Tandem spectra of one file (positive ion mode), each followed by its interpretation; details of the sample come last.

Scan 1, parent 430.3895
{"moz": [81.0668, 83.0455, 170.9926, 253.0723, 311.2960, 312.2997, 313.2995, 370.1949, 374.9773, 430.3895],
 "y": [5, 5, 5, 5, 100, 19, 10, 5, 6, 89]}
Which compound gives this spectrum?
Ion formula C25H52NO4+; adduct and structure open. A better scan would help confirm this. RT = 323 s.
Structure candidates for C25H52NO4 [M]+, most likely first: 35% bis(2-hydroxyethyl)-methyl-(2-octadecanoyloxyethyl)azanium, CCCCCCCCCCCCCCCCCC(=O)OCC[N+](C)(CCO)CCO; 65% none of these
Peak formulas, by exact mass: 430.3895 precursor; 311.2960 C20H39O2+ loss of C5H13NO2

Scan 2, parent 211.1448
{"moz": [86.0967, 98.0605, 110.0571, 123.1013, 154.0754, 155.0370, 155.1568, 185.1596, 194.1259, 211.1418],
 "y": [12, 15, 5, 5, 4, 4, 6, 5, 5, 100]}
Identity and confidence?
Ion formula C11H19N2O2+; adduct and structure open. A better scan would help confirm this. RT = 323 s

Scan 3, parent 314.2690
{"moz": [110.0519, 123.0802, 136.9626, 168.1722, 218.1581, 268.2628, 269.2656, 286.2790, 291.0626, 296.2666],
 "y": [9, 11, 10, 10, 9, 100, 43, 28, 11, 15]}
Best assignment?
Ion C18H36NO3+, likely [M+H]+ of C18H35NO3; structure open. RT = 324 s.
Peak formulas, by exact mass: 268.2628 C17H34NO+ loss of CH2O2; 123.0802 C8H11O+ loss of C10H25NO2

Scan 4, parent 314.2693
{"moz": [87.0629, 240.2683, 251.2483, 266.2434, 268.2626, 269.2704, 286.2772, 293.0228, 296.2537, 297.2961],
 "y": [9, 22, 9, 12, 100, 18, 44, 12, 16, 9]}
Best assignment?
Ion C18H36NO3+, likely [M+H]+ of C18H35NO3; structure open. RT = 325 s.
Peak formulas, by exact mass: 268.2626 C17H34NO+ loss of CH2O2; 240.2683 C16H34N+ loss of C2H2O3

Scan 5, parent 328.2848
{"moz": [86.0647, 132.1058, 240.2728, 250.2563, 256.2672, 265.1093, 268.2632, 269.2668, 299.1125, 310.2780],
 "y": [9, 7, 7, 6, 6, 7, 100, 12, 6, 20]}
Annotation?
Ion C19H38NO3+, likely [M+H]+ of C19H37NO3; structure open. RT = 328 s.
Peak formulas, by exact mass: 268.2632 C17H34NO+ loss of C2H4O2

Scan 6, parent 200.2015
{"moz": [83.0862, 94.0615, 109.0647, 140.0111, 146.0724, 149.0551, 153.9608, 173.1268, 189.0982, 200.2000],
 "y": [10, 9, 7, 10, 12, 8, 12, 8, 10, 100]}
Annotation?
Tentative composition C12H26NO+. A better scan would help confirm this. RT = 330 s

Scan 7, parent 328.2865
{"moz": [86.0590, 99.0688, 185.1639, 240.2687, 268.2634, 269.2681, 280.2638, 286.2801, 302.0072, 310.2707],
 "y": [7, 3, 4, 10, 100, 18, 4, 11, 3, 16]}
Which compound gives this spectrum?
Tentative composition C19H38NO3+. RT = 330 s.
Peak formulas, by exact mass: 280.2638 C18H34NO+ loss of CH4O2; 268.2634 C17H34NO+ loss of C2H4O2; 240.2687 C16H34N+ loss of C3H4O3; 86.0590 C4H8NO+

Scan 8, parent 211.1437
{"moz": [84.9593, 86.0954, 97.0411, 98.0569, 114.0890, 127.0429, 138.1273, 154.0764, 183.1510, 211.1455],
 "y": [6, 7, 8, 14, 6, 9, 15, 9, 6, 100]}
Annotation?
By mass alone: 138.1273 C9H16N+, 86.0954 C5H12N+. Commonly read as 86.0954 (leucine or isoleucine immonium), though other structures fit. No formula scored well. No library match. RT = 335 s

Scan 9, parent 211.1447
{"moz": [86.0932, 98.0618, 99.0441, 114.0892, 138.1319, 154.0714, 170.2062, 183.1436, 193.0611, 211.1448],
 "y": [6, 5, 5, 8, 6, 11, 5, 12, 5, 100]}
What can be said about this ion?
Ion formula C11H19N2O2+; adduct and structure open. RT = 336 s

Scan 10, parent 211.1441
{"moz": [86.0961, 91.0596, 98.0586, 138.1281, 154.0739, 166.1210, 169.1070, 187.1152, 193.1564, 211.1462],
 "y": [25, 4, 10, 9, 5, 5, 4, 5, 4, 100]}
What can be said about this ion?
Formula candidates: C11H19N2O2+ (score 0.54, explains 53%). If right, neutral C11H18N2O2, [M+H]+. If C11H19N2O2+: main product ions: 166.1210 C10H16NO+, 138.1281 C9H16N+, 98.0586 C5H8NO+, 86.0961 C5H12N+. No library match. RT = 336 s

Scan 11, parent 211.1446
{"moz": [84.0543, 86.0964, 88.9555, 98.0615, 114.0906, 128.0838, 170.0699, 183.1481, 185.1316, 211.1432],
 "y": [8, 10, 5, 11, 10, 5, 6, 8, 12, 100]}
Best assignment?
Ion formula C11H19N2O2+; adduct and structure open. RT = 337 s

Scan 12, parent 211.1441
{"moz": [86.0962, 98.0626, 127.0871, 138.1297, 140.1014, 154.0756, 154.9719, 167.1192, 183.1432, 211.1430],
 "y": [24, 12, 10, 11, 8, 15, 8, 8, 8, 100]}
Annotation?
[M+H]+ of C11H18N2O2; a weak lead is Cyclo(proline-leucine), CC(C)CC1NC(=O)C2CCCN2C1=O or something close to it. RT = 337 s

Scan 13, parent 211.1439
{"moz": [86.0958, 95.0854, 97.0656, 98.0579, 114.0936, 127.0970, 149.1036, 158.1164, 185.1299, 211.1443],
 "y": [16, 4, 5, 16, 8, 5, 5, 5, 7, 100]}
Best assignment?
Ion C11H19N2O2+, likely [M+H]+ of C11H18N2O2; structure open. RT = 338 s

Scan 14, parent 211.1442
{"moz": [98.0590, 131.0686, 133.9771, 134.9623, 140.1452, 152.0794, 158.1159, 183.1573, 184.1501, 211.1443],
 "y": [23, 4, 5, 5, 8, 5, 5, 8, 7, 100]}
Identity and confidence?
Ion C11H19N2O2+, likely [M+H]+ of C11H18N2O2; structure open. RT = 338 s

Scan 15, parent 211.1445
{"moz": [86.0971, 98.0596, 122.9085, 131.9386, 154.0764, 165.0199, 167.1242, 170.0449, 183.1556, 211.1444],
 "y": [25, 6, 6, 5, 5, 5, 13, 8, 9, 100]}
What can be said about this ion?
Ion C11H19N2O2+, likely [M+H]+ of C11H18N2O2; structure open. RT = 339 s

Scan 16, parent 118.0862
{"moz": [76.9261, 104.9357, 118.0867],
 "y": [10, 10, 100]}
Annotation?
Tentative composition C5H12NO2+. A better scan would help confirm this. RT = 340 s

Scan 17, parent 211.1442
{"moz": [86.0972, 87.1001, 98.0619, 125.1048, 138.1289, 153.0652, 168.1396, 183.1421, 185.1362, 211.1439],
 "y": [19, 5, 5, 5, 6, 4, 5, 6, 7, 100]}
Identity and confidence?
Ion C11H19N2O2+, likely [M+H]+ of C11H18N2O2; structure open. RT = 342 s

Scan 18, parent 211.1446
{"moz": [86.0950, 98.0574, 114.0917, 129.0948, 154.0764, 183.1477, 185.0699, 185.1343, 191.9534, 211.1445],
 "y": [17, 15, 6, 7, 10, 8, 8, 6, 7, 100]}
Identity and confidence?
[M+H]+ of C11H18N2O2; a weak lead is Cyclo(proline-leucine), CC(C)CC1NC(=O)C2CCCN2C1=O or something close to it. RT = 342 s

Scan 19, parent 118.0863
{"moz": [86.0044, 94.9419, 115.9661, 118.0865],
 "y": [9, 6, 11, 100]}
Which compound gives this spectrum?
Ion formula C5H12NO2+; adduct and structure open. RT = 343 s

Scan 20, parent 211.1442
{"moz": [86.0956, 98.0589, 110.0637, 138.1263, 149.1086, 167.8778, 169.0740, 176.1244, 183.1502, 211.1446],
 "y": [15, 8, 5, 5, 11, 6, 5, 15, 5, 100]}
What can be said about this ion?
Ion C11H19N2O2+, likely [M+H]+ of C11H18N2O2; structure open. RT = 343 s

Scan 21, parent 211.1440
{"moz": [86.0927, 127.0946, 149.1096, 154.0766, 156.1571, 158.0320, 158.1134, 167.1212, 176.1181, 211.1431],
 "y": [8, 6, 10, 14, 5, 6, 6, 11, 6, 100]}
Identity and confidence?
Tentative composition C11H19N2O2+. RT = 343 s

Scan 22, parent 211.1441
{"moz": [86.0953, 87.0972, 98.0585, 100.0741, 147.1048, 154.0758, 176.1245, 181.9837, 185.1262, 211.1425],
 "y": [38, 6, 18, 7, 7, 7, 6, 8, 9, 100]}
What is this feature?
Ion C11H19N2O2+, likely [M+H]+ of C11H18N2O2; structure open. RT = 344 s

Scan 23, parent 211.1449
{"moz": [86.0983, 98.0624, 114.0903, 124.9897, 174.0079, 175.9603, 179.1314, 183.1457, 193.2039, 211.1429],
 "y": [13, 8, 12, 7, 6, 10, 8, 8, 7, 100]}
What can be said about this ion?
Tentative composition C11H19N2O2+. RT = 346 s

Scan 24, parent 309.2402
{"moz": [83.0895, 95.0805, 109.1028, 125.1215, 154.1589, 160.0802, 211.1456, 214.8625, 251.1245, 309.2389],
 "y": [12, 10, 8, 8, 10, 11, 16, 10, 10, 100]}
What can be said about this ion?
Ion formula C17H34NaO3+; adduct and structure open. This ion alone may not settle the call. RT = 349 s

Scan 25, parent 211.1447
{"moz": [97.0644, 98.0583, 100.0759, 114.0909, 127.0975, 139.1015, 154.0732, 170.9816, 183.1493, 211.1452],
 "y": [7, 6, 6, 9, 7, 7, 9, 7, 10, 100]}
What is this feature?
[M+H]+ of C11H18N2O2; a weak lead is Cyclo(proline-leucine), CC(C)CC1NC(=O)C2CCCN2C1=O or something close to it. RT = 350 s

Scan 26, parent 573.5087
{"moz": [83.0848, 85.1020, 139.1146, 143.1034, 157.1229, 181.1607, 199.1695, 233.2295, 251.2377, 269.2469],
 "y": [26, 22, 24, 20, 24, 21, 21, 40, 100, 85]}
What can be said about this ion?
By mass alone: 157.1229 C9H17O2+, 85.1020 C6H13+, 83.0848 C6H11+. No formula scored well. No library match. RT = 352 s

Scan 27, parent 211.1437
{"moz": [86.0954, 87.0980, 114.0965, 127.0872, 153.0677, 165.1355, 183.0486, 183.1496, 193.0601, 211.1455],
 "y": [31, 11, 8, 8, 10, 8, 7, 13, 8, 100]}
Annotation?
By mass alone: 127.0872 C6H11N2O+, 86.0954 C5H12N+. Commonly read as 86.0954 (leucine or isoleucine immonium), though other structures fit. No formula scored well. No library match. RT = 355 s

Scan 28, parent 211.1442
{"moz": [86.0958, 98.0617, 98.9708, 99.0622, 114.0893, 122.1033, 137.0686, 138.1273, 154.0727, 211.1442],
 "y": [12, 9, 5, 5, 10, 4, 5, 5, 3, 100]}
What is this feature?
[M+H]+ of C11H18N2O2; a weak lead is Cyclo(proline-leucine), CC(C)CC1NC(=O)C2CCCN2C1=O or something close to it. RT = 356 s

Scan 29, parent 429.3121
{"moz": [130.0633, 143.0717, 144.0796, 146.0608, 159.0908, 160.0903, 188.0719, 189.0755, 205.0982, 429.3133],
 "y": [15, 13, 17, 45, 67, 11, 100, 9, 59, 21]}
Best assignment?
Ion C26H41N2O3+, likely [M+H]+ of C26H40N2O3; structure open. Class: Carboxylic acids and derivatives. RT = 359 s.
Structure candidates for C26H40N2O3 [M+H]+, most likely first: 12% 3-(1H-indol-3-yl)-2-(pentadecanoylamino)propanoic acid, CCCCCCCCCCCCCCC(=O)NC(Cc1c[nH]c2ccccc12)C(=O)O (in silico); 88% none of these
Peak formulas, by exact mass: 205.0982 C11H13N2O2+; 159.0908 C10H11N2+; 146.0608 C9H8NO+; 144.0796 C10H10N+; 143.0717 C10H9N+•

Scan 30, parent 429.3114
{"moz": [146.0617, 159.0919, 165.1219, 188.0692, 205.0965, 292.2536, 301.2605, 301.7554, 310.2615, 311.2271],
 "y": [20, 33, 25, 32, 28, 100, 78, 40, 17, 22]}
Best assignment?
Ion C26H41N2O3+, likely [M+H]+ of C26H40N2O3; structure open. Class: Carboxylic acids and derivatives. A better scan would help confirm this. RT = 360 s.
Structure candidates for C26H40N2O3 [M+H]+, most likely first: 11% 3-(1H-indol-3-yl)-2-(pentadecanoylamino)propanoic acid, CCCCCCCCCCCCCCC(=O)NC(Cc1c[nH]c2ccccc12)C(=O)O (in silico); 89% none of these
Peak formulas, by exact mass: 205.0965 C11H13N2O2+; 188.0692 C11H10NO2+; 165.1219 C6H17N2O3+; 159.0919 C10H11N2+

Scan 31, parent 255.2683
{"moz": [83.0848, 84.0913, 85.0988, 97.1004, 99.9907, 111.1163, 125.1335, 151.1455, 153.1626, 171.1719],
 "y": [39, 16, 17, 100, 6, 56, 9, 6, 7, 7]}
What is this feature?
Formula candidates: C17H35O+ (score 0.82, explains 45%). If right, neutral C17H34O, [M+H]+. If C17H35O+: peaks explained: 153.1626 C11H21+, 111.1163 C8H15+, 97.1004 C7H13+, 83.0848 C6H11+. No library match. RT = 361 s

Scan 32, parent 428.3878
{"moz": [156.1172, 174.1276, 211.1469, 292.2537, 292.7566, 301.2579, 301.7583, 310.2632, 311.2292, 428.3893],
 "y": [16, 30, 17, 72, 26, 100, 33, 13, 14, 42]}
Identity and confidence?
By mass alone: 174.1276 C12H16N+. No formula scored well. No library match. RT = 362 s

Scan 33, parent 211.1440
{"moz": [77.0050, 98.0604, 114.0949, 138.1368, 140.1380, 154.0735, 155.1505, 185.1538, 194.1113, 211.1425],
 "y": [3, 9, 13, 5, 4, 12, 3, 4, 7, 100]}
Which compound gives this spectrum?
Ion formula C11H19N2O2+; adduct and structure open. RT = 366 s

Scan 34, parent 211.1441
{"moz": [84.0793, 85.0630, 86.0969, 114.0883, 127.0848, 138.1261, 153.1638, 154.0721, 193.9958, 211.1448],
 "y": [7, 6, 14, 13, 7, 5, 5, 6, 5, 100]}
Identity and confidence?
Ion formula C11H19N2O2+; adduct and structure open. A better scan would help confirm this. RT = 367 s

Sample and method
Study organism: Homo sapiens
MS platform: maXis
Preparation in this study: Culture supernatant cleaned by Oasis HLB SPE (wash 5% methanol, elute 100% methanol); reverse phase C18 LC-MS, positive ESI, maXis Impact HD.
Strain: Bacteroides fragilis 3 1 12
Extract: SPE, 100% methanol elution
Medium: tryptic soy broth
Material: culture supernatant
Method: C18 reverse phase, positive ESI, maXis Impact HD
Setting: anaerobic
Project: HMP cultures full set
